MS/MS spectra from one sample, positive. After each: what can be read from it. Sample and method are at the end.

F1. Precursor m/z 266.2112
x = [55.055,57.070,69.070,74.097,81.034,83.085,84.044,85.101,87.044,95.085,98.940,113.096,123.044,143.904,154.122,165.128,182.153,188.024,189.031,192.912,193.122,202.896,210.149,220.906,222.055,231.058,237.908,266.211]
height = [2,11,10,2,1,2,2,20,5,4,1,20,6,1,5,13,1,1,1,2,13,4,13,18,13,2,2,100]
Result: Tentatively the lipid FA 12:3;O amide of isobutylamine (C16H27NO2, [M+H]+). (p = 0.60). Eluted at 10.2 min.
Peak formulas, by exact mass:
55.055 = C4H7+
57.070 = C4H9+
69.070 = C5H9+
74.097 = C4H12N+
81.034 = C5H5O+
83.085 = C6H11+
84.044 = C4H6NO+
85.101 = C6H13+
87.044 = C4H7O2+
95.085 = C7H11+
113.096 = C7H13O+
123.044 = C7H7O2+
154.122 = C9H16NO+
165.128 = C11H17O+
182.153 = C11H20NO+ (loss of C5H8O)
193.122 = C12H17O2+ (loss of C4H11N)
210.149 = C12H20NO2+ (loss of C4H8)
266.211 = C16H28NO2+ precursor

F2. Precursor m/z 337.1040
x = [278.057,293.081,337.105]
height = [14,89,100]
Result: Tentative composition C18H18NaO5+. This ion alone may not settle the call. Eluted at 10.1 min.

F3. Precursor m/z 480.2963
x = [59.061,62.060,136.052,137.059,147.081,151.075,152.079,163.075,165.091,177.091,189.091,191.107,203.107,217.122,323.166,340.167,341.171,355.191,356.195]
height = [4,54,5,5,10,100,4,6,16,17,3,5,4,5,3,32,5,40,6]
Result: Tentative composition C26H42NO7+. This scan alone may not settle the call. (p = 0.75). Eluted at 10.5 min.
Peak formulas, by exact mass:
62.060 = C2H8NO+
137.059 = C8H9O2+
147.081 = C10H11O+
151.075 = C9H11O2+
163.075 = C10H11O2+
165.091 = C10H13O2+
177.091 = C11H13O2+
191.107 = C12H15O2+
217.122 = C14H17O2+

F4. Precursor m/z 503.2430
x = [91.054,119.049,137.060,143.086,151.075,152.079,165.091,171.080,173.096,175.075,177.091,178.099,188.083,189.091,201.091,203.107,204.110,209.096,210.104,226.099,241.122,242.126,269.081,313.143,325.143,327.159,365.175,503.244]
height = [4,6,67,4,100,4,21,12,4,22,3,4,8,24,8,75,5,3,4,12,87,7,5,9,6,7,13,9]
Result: Tentative composition C31H35O6+. (p = 0.59). Eluted at 10.3 min.
Peak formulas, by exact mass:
91.054 = C7H7+
119.049 = C8H7O+
137.060 = C8H9O2+
143.086 = C11H11+
151.075 = C9H11O2+
165.091 = C10H13O2+
171.080 = C12H11O+
173.096 = C12H13O+
175.075 = C11H11O2+
189.091 = C12H13O2+
201.091 = C13H13O2+
203.107 = C13H15O2+
226.099 = C15H14O2+•
241.122 = C16H17O2+
269.081 = C16H13O4+
313.143 = C19H21O4+
325.143 = C20H21O4+
327.159 = C20H23O4+
365.175 = C23H25O4+
503.244 = C31H35O6+ precursor

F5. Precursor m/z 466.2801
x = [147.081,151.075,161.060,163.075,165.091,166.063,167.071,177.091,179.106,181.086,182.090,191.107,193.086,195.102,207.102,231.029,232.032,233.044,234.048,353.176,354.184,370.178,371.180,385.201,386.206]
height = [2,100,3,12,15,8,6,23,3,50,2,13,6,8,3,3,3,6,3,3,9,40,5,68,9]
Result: [M+NH4]+ of C25H36O7; best candidate, uncertain: COCC(Cc1ccc(OC)c(OC)c1)C(COC)Cc1cc(OC)c(OC)c(OC)c1. Likely class: Dibenzylbutane lignans. (p = 0.66). Eluted at 10.4 min.
Peak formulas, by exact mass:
151.075 = C9H11O2+
163.075 = C10H11O2+
165.091 = C10H13O2+
167.071 = C9H11O3+
177.091 = C11H13O2+
181.086 = C10H13O3+
191.107 = C12H15O2+
193.086 = C11H13O3+
195.102 = C11H15O3+
233.044 = C12H9O5+
370.178 = C22H26O5+•
385.201 = C23H29O5+ (loss of C2H11NO2)
Chance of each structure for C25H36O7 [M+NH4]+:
0.66 COCC(Cc1ccc(OC)c(OC)c1)C(COC)Cc1cc(OC)c(OC)c(OC)c1
0.34 not listed

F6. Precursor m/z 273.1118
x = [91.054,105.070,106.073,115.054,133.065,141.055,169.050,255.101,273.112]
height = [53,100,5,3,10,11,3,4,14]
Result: C16H17O4+; most likely C16H16O4 as [M+H]+. No structure assigned. Likely class: Linear 1,3-diarylpropanoids. (p = 1.00). Eluted at 10.2 min.
Peak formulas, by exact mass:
91.054 = C7H7+
105.070 = C8H9+
133.065 = C9H9O+
141.055 = C7H9O3+
273.112 = C16H17O4+ precursor
Chance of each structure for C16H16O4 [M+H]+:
0.30 2',6'-dihydroxy-4'-methoxydihydrochalcone, COc1cc(O)c(C(=O)CCc2ccccc2)c(O)c1
0.70 not listed

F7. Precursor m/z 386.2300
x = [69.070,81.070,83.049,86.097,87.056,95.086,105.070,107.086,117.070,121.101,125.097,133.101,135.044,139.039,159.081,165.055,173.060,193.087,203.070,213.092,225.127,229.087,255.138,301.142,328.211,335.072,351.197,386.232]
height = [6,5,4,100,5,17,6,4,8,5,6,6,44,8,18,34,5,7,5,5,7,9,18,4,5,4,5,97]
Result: Tentative composition C23H32NO4+. (p = 0.59). Eluted at 10.3 min.
Peak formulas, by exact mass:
69.070 = C5H9+
81.070 = C6H9+
83.049 = C5H7O+
86.097 = C5H12N+
95.086 = C7H11+
105.070 = C8H9+
107.086 = C8H11+
117.070 = C9H9+
121.101 = C9H13+
125.097 = C8H13O+
133.101 = C10H13+
135.044 = C8H7O2+
139.039 = C7H7O3+
159.081 = C11H11O+
165.055 = C9H9O3+
173.060 = C11H9O2+
193.087 = C11H13O3+
203.070 = C12H11O3+
225.127 = C16H17O+
229.087 = C14H13O3+
255.138 = C17H19O2+
301.142 = C18H21O4+ (loss of C5H11N)
351.197 = C23H27O3+ (loss of H2O + NH3)
386.232 = C23H32NO4+ precursor

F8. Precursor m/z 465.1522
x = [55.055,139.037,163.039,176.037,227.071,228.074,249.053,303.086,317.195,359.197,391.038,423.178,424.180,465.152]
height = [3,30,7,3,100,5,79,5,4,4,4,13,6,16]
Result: C24H26NaO8+; most likely C24H26O8 as [M+Na]+. No structure assigned. Likely class: Coumarins and derivatives. (p = 0.85). Eluted at 10.2 min.
Peak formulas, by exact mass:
139.037 = C5H8NaO3+
163.039 = C9H7O3+
227.071 = C14H11O3+
249.053 = C14H10NaO3+
303.086 = C16H15O6+
465.152 = C24H26NaO8+ precursor

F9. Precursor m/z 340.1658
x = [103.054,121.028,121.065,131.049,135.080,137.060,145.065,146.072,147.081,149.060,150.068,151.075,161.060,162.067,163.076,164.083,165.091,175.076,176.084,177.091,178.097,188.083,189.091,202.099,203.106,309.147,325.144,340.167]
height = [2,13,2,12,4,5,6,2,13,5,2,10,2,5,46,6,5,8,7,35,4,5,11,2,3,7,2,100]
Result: Tentative formulas, best first: C19H22N3O3+ 0.90. If right, neutral C19H21N3O3, [M+H]+. If C19H22N3O3+: main product ions: 189.091 C12H13O2+, 177.091 C11H13O2+, 175.076 C11H11O2+, 165.091 C10H13O2+, 163.076 C10H11O2+, 151.075 C9H11O2+, 149.060 C9H9O2+, 147.081 C10H11O+, 146.072 C8H8N3+, 145.065 C10H9O+, 137.060 C8H9O2+, 135.080 C9H11O+, 131.049 C9H7O+, 121.028 C7H5O2+, 103.054 C8H7+. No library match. Eluted at 10.5 min.

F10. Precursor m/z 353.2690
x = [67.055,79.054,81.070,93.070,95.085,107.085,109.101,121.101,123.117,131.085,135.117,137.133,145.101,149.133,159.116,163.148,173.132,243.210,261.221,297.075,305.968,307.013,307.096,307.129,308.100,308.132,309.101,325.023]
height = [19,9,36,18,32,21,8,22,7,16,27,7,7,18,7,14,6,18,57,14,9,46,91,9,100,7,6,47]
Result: Composition C21H37O4+; not identified further. (p = 0.94). Eluted at 10.2 min.
Peak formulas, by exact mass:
67.055 = C5H7+
79.054 = C6H7+
81.070 = C6H9+
93.070 = C7H9+
95.085 = C7H11+
107.085 = C8H11+
109.101 = C8H13+
121.101 = C9H13+
123.117 = C9H15+
131.085 = C10H11+
135.117 = C10H15+
137.133 = C10H17+
145.101 = C11H13+
149.133 = C11H17+
159.116 = C12H15+
163.148 = C12H19+
173.132 = C13H17+
243.210 = C18H27+
261.221 = C18H29O+ (loss of C3H8O3)

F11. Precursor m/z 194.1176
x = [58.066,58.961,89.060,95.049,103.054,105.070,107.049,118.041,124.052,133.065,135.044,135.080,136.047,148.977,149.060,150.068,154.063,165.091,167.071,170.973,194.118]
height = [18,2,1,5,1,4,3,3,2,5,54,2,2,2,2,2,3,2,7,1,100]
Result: [M]+ of C11H16NO2; best candidate, uncertain: (4-carboxyphenyl)methyl-trimethylazanium, C[N+](C)(C)Cc1ccc(C(=O)O)cc1. (p = 0.54). Eluted at 10.4 min.
Peak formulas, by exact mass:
58.066 = C3H8N+
95.049 = C6H7O+ (loss of C5H9NO)
105.070 = C8H9+ (loss of C3H7NO2)
107.049 = C7H7O+ (loss of C4H9NO)
133.065 = C9H9O+ (loss of C2H7NO)
135.044 = C8H7O2+ (loss of C3H9N)
149.060 = C9H9O2+ (loss of C2H7N)
165.091 = C10H13O2+ (loss of CH3N)
194.118 = C11H16NO2+ precursor
Chance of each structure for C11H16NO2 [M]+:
0.54 (4-carboxyphenyl)methyl-trimethylazanium, C[N+](C)(C)Cc1ccc(C(=O)O)cc1
0.06 (3-carboxyphenyl)methyl-trimethylazanium, C[N+](C)(C)Cc1cccc(C(=O)O)c1
0.40 not listed

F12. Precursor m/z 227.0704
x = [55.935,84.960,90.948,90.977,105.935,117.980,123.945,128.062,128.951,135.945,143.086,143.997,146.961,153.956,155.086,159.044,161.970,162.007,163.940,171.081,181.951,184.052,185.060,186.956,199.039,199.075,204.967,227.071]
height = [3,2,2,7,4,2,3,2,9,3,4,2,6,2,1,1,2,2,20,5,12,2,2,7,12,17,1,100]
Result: Tentative composition C14H11O3+. Eluted at 10.6 min.

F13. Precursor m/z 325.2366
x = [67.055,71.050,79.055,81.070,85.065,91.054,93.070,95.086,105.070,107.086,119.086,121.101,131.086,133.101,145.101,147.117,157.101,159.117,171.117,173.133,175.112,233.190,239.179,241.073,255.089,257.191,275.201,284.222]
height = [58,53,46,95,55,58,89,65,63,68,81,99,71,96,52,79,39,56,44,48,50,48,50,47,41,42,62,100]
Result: C19H33O4+; most likely C19H32O4 as [M+H]+. No structure assigned. (p = 0.85). Eluted at 10.2 min.
Peak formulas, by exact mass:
67.055 = C5H7+
71.050 = C4H7O+
79.055 = C6H7+
81.070 = C6H9+
85.065 = C5H9O+
91.054 = C7H7+
93.070 = C7H9+
95.086 = C7H11+
105.070 = C8H9+
107.086 = C8H11+
119.086 = C9H11+
121.101 = C9H13+
131.086 = C10H11+
133.101 = C10H13+
145.101 = C11H13+
147.117 = C11H15+
157.101 = C12H13+
159.117 = C12H15+
171.117 = C13H15+
173.133 = C13H17+
175.112 = C12H15O+
233.190 = C16H25O+ (loss of C3H8O3)
239.179 = C18H23+ (loss of CH10O4)
257.191 = C18H25O+ (loss of CH8O3)
275.201 = C18H27O2+ (loss of CH6O2)

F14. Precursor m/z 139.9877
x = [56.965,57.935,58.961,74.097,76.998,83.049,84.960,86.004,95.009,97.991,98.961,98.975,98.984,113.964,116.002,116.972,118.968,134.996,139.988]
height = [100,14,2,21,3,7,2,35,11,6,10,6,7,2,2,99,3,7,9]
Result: Reads as inorganic or metal-containing ion. (p = 0.80). Eluted at 10.1 min.

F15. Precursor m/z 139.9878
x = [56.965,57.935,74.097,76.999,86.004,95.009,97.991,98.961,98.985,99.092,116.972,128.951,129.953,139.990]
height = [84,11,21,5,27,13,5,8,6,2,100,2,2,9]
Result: Reads as inorganic or metal-containing ion. (p = 0.80). Eluted at 10.6 min.

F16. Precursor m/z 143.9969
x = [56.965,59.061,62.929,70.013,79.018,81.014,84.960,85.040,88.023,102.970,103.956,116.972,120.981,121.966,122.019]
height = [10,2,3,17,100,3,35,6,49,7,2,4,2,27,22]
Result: Fragments with one fitting formula: 79.018 C5H3O+. Formula: undetermined. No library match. Eluted at 10.6 min.

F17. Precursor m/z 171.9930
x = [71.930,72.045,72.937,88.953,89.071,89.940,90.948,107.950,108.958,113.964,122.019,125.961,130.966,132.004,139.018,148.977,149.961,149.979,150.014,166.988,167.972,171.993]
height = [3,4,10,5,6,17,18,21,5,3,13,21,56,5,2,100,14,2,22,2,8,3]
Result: Reads as inorganic or metal-containing ion. (p = 0.80). Eluted at 10.5 min.

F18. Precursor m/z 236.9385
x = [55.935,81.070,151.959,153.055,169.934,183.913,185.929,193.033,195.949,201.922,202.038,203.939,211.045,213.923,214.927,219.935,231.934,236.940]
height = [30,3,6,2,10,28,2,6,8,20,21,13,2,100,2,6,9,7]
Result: Reads as inorganic or metal-containing ion. (p = 0.80). Eluted at 10.2 min.

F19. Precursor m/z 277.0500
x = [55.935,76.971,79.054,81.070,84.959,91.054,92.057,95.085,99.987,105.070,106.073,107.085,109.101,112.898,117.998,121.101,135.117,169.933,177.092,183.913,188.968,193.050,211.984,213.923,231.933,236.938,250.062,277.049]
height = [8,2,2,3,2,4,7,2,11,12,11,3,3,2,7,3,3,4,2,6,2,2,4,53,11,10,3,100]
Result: Reads as inorganic or metal-containing ion. This scan alone may not settle the call. (p = 0.78). Eluted at 10.2 min.

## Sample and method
Instrument: Q-Exactive plus
Material: NIH standard mixture
Run type: standard
Dose: concentration level 1
Method: MS1 resolution 35K, TOP4
Dataset: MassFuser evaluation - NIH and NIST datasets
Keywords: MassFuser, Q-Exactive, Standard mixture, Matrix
